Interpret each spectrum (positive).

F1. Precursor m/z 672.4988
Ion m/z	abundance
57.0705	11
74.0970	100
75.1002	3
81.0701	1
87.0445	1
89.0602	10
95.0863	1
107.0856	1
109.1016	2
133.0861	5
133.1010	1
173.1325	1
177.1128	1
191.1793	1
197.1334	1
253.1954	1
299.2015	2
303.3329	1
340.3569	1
Low-mass fragments fit 89.0602 C4H9O2+, 74.0970 C4H12N+. Tentative formulas, best first: C44H66NO4+ (73% of fragment height). Retention time: 636 s.

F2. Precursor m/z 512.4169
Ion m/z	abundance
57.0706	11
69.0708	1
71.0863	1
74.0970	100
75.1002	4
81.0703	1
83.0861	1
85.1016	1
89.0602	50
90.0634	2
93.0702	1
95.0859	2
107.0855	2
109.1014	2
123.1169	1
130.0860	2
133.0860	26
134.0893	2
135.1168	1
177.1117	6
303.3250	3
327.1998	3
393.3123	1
Best ion formula, uncertain: C26H58NO8+. Class: Organooxygen compounds. Retention time: 638 s.

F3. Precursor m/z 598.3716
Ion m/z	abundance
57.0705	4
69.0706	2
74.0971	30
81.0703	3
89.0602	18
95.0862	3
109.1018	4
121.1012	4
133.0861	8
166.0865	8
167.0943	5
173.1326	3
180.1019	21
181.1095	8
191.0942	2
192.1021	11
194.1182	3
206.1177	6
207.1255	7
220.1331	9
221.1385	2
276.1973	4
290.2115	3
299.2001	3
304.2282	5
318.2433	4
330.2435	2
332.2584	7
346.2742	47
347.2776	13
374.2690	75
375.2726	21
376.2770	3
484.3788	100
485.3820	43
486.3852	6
Best ion formula, uncertain: C33H53NNaO7+. This ion alone may not settle the call. Retention time: 639 s.

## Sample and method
Source given for the study: environmental samples
Instrument: Q Exactive HF
Preparation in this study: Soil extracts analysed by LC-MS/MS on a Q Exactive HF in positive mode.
Setting: forest
Material: forest soil
Method: positive mode LC-MS/MS, Q Exactive HF
Title: Tuebingen Forest Soil Meta-Metabolome
Accession: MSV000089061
